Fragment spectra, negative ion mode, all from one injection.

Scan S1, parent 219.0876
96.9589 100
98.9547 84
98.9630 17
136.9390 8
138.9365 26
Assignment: Ion formula probably C9H15O6-. Some main peaks are unassigned, so the spectrum may be mixed. Eluted at 878 s. CE 35.

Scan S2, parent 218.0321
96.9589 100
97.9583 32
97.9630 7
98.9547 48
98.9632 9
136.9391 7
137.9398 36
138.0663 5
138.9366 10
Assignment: Reads as inorganic or metal-containing ion. The spectrum may be mixed. Eluted at 882 s. CE 35.

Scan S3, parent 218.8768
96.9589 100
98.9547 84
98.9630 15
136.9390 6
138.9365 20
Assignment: Reads as inorganic or metal-containing ion. Eluted at 885 s. CE 35.

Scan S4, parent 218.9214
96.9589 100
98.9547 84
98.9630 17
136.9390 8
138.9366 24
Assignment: Reads as inorganic or metal-containing ion. Eluted at 895 s. CE 35.

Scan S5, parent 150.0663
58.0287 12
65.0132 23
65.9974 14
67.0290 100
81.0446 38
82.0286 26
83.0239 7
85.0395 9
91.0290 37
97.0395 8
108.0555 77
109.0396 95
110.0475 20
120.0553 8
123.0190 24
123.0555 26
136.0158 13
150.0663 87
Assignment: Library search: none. Formula: undetermined. Neutral losses: HCN to 123.0555, C2H2O to 108.0555. Eluted at 908 s. CE 35.

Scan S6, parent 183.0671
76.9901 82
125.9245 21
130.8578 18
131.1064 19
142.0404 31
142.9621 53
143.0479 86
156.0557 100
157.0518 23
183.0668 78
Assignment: Ion formula probably C9H11O4-. This scan alone may not settle the call. Some main peaks are unassigned, so the spectrum may be mixed. Eluted at 914 s. CE 35.

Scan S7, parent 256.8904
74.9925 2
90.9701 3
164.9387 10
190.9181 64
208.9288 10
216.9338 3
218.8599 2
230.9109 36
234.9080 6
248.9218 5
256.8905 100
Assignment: Reads as inorganic or metal-containing ion. Eluted at 930 s. CE 35.

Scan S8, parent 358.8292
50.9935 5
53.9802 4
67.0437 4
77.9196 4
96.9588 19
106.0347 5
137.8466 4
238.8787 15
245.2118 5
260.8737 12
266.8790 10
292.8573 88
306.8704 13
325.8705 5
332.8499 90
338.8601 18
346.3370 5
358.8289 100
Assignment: Reads as inorganic or metal-containing ion. Eluted at 943 s. CE 35.

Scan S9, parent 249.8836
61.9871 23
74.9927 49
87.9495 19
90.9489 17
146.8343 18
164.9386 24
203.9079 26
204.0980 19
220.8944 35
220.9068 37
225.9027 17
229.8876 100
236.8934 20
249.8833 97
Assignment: Reads as inorganic or metal-containing ion. Eluted at 951 s. CE 35.

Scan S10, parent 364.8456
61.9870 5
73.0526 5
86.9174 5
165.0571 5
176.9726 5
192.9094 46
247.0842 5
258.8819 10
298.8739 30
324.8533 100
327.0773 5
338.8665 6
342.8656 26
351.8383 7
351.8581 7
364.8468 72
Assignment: Reads as inorganic or metal-containing ion. Eluted at 953 s. CE 35.

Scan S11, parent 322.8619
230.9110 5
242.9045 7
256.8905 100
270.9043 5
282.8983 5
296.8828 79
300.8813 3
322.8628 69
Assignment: Reads as inorganic or metal-containing ion. Eluted at 975 s. CE 35.

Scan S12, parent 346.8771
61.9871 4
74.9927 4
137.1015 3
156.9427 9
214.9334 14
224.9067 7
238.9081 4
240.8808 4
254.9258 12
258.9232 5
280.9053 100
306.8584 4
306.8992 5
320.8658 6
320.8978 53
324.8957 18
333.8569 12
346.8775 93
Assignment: Reads as inorganic or metal-containing ion. Eluted at 984 s. CE 35.

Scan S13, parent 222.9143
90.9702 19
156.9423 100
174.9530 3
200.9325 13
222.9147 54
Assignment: Reads as inorganic or metal-containing ion. Eluted at 989 s. CE 35.

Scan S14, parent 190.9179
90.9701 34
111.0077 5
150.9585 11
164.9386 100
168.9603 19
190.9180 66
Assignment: Reads as inorganic or metal-containing ion. Eluted at 995 s. CE 35.

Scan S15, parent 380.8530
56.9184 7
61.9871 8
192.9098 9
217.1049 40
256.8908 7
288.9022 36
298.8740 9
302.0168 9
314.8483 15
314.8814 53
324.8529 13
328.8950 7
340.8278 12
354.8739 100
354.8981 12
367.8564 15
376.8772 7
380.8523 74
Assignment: Reads as inorganic or metal-containing ion. Eluted at 999 s. CE 35.

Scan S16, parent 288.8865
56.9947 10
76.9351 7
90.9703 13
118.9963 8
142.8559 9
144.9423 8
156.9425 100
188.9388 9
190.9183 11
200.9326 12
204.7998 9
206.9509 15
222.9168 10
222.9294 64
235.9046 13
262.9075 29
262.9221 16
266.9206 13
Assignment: Reads as inorganic or metal-containing ion. Eluted at 1034 s. CE 35.

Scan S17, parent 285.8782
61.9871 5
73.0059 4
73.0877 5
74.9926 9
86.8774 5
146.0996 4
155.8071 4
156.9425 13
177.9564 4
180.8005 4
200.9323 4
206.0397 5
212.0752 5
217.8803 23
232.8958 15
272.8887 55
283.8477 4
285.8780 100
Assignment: Reads as inorganic or metal-containing ion. Eluted at 1034 s. CE 35.

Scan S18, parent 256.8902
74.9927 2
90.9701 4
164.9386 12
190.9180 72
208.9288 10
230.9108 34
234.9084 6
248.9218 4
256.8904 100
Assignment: Reads as inorganic or metal-containing ion. Eluted at 1036 s. CE 35.

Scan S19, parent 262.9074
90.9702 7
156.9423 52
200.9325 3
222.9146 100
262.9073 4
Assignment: Reads as inorganic or metal-containing ion. Eluted at 1039 s. CE 35.

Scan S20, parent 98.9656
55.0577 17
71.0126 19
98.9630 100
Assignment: Reads as inorganic or metal-containing ion. This scan alone may not settle the call. Eluted at 1040 s. CE 35.

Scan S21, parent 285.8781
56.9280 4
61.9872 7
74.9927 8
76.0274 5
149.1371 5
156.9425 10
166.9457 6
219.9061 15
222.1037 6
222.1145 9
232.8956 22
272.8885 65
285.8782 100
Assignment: Reads as inorganic or metal-containing ion. Eluted at 1062 s. CE 35.

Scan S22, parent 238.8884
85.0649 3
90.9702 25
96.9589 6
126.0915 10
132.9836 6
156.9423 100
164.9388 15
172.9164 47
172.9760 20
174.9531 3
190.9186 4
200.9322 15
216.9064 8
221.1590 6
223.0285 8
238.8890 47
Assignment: Reads as inorganic or metal-containing ion. Eluted at 1065 s. CE 35.

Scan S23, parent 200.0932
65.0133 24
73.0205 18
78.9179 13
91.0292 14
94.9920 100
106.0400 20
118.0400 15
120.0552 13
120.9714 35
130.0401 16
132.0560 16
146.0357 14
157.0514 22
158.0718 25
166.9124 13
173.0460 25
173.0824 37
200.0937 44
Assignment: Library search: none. Formula: undetermined. Neutral losses: HCN to 173.0824. By mass alone: 173.0824 C8H13O4-, 157.0514 C7H9O4-. Eluted at 1075 s. CE 35.

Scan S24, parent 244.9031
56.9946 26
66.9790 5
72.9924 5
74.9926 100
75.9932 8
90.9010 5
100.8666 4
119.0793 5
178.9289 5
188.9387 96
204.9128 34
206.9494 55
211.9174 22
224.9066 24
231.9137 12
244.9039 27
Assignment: Reads as inorganic or metal-containing ion. Eluted at 1077 s. CE 35.

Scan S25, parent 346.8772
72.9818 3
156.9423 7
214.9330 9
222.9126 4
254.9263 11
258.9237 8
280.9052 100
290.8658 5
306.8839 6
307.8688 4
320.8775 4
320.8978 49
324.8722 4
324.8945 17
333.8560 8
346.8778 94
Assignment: Reads as inorganic or metal-containing ion. Eluted at 1082 s. CE 35.

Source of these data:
Mass spectrometer: Q Exactive
Preparation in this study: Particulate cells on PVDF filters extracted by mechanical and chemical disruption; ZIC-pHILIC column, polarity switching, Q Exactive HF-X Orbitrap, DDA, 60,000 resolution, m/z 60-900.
Run details: material: marine particulate matter on filter; time: 24 hours; method: HILIC negative mode DDA; treatment: 13C7,15N-labelled homarine; dose: 90 nM; setting: Puget Sound seawater, 8 m depth, summer; latitude and longitude as deposited: 48.15 N, 123.01 W
Dataset: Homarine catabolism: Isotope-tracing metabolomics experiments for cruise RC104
